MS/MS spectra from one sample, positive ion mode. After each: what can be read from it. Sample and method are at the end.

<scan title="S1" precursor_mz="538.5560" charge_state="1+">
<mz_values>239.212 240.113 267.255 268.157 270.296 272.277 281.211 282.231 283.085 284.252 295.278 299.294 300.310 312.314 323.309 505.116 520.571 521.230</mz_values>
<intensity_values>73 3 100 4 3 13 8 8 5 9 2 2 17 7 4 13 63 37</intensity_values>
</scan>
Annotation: Best ion formula, uncertain: C35H72NO2+. Much of the strong signal is not assigned to this ion. RT 3665 s.

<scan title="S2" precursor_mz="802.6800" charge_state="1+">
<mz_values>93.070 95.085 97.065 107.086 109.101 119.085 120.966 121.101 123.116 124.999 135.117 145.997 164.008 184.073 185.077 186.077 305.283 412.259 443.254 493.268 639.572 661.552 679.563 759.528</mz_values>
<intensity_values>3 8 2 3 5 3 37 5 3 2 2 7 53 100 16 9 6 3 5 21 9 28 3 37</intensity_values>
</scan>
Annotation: Low-mass fragments fit 121.101 C9H13+, 95.085 C7H11+. No confident formula. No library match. RT 3665 s.

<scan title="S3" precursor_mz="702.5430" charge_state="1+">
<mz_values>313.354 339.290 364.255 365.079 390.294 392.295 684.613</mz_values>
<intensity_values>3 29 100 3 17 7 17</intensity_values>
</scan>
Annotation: Ion formula C39H77NO7P+; adduct and structure open. RT 3589 s.

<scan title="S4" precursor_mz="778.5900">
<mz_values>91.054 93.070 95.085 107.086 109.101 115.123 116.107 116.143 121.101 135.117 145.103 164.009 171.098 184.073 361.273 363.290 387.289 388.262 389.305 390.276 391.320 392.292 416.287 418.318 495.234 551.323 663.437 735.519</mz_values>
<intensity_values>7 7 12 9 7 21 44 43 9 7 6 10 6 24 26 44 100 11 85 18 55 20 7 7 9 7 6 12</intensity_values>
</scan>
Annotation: Low-mass fragments fit 135.117 C10H15+, 121.101 C9H13+, 116.143 C7H18N+, 116.107 C6H14NO+, 115.123 C6H15N2+, 109.101 C8H13+, 107.086 C8H11+, 95.085 C7H11+, 93.070 C7H9+, 91.054 C7H7+. No confident formula. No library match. RT 3600 s.

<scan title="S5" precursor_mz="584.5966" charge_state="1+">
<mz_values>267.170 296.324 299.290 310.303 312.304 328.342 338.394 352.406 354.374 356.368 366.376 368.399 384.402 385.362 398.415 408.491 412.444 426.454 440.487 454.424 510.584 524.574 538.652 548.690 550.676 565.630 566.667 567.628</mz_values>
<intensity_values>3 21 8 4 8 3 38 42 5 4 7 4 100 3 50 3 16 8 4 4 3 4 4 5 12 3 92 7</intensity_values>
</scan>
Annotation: Best ion formula, uncertain: C37H78NO3+. A better scan would help confirm this. Much of the strong signal is not assigned to this ion. RT 3634 s.

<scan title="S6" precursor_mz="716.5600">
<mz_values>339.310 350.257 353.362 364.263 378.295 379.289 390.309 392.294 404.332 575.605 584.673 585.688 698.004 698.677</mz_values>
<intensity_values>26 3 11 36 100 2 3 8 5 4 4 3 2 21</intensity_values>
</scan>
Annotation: Ion formula C40H79NO7P+; adduct and structure open. A better scan would help confirm this. RT 3637 s.

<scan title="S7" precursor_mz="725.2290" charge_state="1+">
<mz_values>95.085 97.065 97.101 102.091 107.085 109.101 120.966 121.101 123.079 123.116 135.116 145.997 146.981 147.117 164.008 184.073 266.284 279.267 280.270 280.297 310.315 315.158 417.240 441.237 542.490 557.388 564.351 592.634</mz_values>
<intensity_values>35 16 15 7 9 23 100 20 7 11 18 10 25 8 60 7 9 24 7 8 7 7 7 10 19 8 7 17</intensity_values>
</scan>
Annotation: Low-mass fragments fit 147.117 C11H15+, 135.116 C10H15+, 123.116 C9H15+, 121.101 C9H13+, 109.101 C8H13+, 107.085 C8H11+, 102.091 C5H12NO+, 97.101 C7H13+, 95.085 C7H11+. No confident formula. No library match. RT 3699 s.

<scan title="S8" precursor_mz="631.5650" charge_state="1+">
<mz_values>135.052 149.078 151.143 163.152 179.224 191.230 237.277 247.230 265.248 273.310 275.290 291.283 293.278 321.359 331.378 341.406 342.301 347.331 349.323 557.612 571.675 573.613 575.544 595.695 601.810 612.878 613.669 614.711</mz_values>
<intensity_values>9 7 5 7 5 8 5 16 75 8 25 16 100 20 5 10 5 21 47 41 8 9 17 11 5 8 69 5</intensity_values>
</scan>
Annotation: Best ion formula, uncertain: C41H75O4+. Much of the strong signal is not assigned to this ion. RT 3642 s.

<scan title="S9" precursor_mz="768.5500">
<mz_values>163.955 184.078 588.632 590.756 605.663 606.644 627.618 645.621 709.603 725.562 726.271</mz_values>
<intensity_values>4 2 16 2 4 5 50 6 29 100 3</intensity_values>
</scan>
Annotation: Ion formula C41H80NNaO8P+; adduct and structure open. A better scan would help confirm this. Much of the strong signal is not assigned to this ion. RT 3620 s.

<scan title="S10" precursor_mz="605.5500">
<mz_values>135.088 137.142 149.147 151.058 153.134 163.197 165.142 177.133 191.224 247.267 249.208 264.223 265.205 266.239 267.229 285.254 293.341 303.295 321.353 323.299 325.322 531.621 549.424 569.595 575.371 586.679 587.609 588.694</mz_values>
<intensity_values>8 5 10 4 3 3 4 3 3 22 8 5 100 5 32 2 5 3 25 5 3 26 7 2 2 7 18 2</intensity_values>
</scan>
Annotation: Ion formula C39H73O4+; adduct and structure open. A better scan would help confirm this. RT 3606 s.

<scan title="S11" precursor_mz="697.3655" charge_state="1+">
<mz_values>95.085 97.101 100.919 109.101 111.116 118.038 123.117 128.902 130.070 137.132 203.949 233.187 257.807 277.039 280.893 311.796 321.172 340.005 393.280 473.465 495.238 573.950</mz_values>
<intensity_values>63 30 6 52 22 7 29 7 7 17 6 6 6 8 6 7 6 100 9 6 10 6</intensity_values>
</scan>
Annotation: Low-mass fragments fit 137.132 C10H17+, 123.117 C9H15+, 111.116 C8H15+, 109.101 C8H13+, 97.101 C7H13+, 95.085 C7H11+. Candidate ion formulas, none certain: C36H54N2NaO10+, score 0.13. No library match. RT 3680 s.

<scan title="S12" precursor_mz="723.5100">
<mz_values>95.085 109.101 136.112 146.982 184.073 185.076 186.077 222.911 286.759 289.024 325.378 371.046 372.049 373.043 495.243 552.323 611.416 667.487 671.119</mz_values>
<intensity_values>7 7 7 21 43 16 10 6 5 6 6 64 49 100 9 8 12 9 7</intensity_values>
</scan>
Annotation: Low-mass fragments fit 136.112 C9H14N+, 109.101 C8H13+, 95.085 C7H11+. No confident formula. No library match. RT 3645 s.

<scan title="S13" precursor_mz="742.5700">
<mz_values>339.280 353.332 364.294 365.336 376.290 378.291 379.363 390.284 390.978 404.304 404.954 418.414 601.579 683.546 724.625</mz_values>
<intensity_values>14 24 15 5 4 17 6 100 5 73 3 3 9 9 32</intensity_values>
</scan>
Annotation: Ion formula C42H81NO7P+; adduct and structure open. A better scan would help confirm this. RT 3658 s.

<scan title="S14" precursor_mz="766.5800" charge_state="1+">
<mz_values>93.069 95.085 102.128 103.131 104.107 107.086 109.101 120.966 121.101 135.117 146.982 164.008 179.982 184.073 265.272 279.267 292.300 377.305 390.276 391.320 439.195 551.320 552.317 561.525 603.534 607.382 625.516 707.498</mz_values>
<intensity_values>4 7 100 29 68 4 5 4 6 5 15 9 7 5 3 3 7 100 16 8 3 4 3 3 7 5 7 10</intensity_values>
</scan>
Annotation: Low-mass fragments fit 121.101 C9H13+, 109.101 C8H13+, 104.107 C5H14NO+, 102.128 C6H16N+, 95.085 C7H11+. No confident formula. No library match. RT 3594 s.

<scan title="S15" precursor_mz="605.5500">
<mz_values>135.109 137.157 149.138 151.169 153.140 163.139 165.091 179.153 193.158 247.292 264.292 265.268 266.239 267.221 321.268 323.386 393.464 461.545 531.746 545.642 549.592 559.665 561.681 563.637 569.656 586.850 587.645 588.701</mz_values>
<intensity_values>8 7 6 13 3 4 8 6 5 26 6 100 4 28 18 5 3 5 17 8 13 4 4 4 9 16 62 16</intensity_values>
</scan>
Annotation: Best ion formula, uncertain: C39H73O4+. RT 3669 s.

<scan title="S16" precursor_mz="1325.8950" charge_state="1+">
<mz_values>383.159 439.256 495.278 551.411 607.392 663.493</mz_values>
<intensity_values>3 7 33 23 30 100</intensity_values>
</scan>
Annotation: Ion formula C84H127O8P2+; adduct and structure open. Another ion of the same compound would help confirm this. Much of the strong signal is not assigned to this ion. RT 3593 s.

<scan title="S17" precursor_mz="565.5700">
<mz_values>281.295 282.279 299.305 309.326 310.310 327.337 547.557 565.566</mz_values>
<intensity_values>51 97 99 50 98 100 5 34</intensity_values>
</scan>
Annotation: [M+H]+ of C36H72N2O2; probably N-[2-(hexadecanoylamino)ethyl]octadecanamide, CCCCCCCCCCCCCCCCCC(=O)NCCNC(=O)CCCCCCCCCCCCCCC or a near isomer. Class: Fatty Acyls. RT 3667 s.
Peak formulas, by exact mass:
  565.566 C36H73N2O2+ precursor
  547.557 C36H71N2O+ loss of H2O
  327.337 C20H43N2O+
  310.310 C20H40NO+
  309.326 C20H41N2+
  299.305 C18H39N2O+
  282.279 C18H36NO+
  281.295 C18H37N2+
Chance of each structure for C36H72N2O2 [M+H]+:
  N-[2-(hexadecanoylamino)ethyl]octadecanamide, CCCCCCCCCCCCCCCCCC(=O)NCCNC(=O)CCCCCCCCCCCCCCC (0.73)
  other (0.27)

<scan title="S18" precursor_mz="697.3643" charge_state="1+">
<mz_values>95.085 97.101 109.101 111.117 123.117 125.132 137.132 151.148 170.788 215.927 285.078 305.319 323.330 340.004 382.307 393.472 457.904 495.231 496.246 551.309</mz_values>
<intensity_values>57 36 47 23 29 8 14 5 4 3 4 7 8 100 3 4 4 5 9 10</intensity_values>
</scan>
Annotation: Losses from the precursor: C6H10O4 to 551.309. Low-mass fragments fit 151.148 C11H19+, 137.132 C10H17+, 125.132 C9H17+, 123.117 C9H15+, 111.117 C8H15+, 109.101 C8H13+, 97.101 C7H13+, 95.085 C7H11+. No confident formula. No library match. RT 3619 s.

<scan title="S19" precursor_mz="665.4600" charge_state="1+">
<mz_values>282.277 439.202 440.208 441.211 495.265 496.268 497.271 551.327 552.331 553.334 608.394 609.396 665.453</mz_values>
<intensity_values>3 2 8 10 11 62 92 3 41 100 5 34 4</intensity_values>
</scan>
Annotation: Best ion formula, uncertain: C42H64O4P+. What was isolated is the M+2 isotope of that ion. RT 3647 s.

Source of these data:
Source: Homo sapiens
Acquired on: LTQ Orbitrap Velos
Preparation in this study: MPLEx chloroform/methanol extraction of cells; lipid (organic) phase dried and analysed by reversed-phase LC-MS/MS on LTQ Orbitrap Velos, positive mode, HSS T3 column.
Run details: material: primary human airway epithelial cells; extract: MPLEx chloroform/methanol, lipid phase; method: lipidomics, positive mode, LC-MS/MS, LTQ Orbitrap Velos; treatment: mock infection; time: 48 h
Project: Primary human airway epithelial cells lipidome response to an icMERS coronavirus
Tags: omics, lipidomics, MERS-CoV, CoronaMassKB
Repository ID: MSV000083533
